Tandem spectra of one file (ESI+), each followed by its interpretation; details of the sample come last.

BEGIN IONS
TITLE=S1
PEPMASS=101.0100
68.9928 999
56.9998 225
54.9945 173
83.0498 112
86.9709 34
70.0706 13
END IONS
Likely inorganic or metal-containing ion. This scan alone may not settle the call. RT 90 s.

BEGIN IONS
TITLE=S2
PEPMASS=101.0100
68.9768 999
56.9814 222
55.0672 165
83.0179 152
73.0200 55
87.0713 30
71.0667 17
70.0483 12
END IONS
Likely inorganic or metal-containing ion. This scan alone may not settle the call. RT 91 s.

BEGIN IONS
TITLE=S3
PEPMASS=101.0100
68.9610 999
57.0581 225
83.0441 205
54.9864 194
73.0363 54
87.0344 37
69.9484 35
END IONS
Likely inorganic or metal-containing ion. RT 92 s.

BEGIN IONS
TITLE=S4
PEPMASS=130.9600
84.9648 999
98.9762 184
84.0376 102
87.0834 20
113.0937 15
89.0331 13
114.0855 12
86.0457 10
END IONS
Likely inorganic or metal-containing ion. This scan alone may not settle the call. RT 93 s.

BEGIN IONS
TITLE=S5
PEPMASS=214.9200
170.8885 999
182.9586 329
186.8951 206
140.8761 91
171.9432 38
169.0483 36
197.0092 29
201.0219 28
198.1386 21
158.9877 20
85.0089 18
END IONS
Likely inorganic or metal-containing ion. This scan alone may not settle the call. RT 94 s.

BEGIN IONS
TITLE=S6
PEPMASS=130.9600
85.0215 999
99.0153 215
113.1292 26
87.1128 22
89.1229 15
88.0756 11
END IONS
Likely inorganic or metal-containing ion. This scan alone may not settle the call. RT 94 s.

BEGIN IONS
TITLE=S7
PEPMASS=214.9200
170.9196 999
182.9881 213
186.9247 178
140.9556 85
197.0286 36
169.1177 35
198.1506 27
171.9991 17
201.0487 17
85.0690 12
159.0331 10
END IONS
Likely inorganic or metal-containing ion. RT 95 s.

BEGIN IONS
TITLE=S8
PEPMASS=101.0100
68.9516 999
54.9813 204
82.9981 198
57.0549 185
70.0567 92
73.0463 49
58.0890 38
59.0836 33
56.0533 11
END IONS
Likely inorganic or metal-containing ion. This scan alone may not settle the call. RT 96 s.

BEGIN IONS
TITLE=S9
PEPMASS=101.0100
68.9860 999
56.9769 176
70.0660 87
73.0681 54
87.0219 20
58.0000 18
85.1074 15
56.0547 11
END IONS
Likely inorganic or metal-containing ion. This scan alone may not settle the call. RT 96 s.

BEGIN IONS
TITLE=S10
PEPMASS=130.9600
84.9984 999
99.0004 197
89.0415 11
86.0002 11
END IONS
Likely inorganic or metal-containing ion. This scan alone may not settle the call. RT 97 s.

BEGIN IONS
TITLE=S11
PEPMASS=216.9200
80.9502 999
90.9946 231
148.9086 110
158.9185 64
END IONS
Likely inorganic or metal-containing ion. RT 103 s.

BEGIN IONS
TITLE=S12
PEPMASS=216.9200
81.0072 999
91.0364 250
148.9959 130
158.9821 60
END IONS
Likely inorganic or metal-containing ion. This scan alone may not settle the call. RT 103 s.

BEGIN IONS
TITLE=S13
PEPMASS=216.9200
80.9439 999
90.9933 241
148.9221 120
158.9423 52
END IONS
Likely inorganic or metal-containing ion. RT 104 s.

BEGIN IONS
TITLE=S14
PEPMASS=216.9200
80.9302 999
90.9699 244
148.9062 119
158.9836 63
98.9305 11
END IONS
Likely inorganic or metal-containing ion. RT 105 s.

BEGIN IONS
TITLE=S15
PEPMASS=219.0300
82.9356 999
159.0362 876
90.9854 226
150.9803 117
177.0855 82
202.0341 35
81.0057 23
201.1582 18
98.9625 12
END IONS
Likely inorganic or metal-containing ion. This scan alone may not settle the call. RT 105 s.

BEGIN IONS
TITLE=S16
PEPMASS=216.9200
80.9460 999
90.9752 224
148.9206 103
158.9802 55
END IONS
Likely inorganic or metal-containing ion. RT 106 s.

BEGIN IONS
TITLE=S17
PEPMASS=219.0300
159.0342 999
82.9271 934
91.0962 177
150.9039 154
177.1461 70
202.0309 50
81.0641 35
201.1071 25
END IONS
Likely inorganic or metal-containing ion. This scan alone may not settle the call. RT 107 s.

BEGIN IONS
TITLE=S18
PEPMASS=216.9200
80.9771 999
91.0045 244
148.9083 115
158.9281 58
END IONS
Likely inorganic or metal-containing ion. RT 107 s.

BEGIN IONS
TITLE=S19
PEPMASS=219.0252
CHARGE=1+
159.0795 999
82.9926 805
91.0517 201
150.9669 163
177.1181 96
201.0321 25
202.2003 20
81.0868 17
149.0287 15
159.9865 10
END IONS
Likely inorganic or metal-containing ion. This scan alone may not settle the call. RT 108 s.

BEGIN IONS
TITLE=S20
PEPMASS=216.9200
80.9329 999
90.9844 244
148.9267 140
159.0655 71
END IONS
Likely inorganic or metal-containing ion. RT 108 s.

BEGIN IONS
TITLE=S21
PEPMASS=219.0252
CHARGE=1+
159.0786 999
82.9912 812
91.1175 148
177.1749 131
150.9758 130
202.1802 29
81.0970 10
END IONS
Likely inorganic or metal-containing ion. This scan alone may not settle the call. RT 109 s.

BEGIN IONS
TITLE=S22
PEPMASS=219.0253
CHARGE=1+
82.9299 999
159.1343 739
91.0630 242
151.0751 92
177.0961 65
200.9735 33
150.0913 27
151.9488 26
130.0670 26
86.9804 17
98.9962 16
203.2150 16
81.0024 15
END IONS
Likely inorganic or metal-containing ion. This scan alone may not settle the call. RT 110 s.

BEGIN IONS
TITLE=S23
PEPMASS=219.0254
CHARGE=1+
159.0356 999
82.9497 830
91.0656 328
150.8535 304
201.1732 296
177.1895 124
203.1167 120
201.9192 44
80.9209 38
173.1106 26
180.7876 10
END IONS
Likely inorganic or metal-containing ion. This scan alone may not settle the call. RT 110 s.

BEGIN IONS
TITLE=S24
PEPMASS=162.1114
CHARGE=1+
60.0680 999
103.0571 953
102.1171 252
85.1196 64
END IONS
Tentative composition C7H16NO3+. This scan alone may not settle the call. Much of the strong signal is not assigned to this ion. RT 111 s.

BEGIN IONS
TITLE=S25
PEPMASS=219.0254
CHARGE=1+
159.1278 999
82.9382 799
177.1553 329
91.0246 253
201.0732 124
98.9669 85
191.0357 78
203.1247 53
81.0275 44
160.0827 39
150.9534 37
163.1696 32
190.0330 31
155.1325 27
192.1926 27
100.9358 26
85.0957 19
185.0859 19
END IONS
Likely inorganic or metal-containing ion. This scan alone may not settle the call. RT 111 s.

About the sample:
Organism or sample type: Homo sapiens
MS platform: LTQ Orbitrap Velos (Thermo Scientific)
Study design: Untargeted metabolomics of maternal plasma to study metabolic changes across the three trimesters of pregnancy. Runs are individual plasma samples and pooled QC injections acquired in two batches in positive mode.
Material: maternal plasma
Study: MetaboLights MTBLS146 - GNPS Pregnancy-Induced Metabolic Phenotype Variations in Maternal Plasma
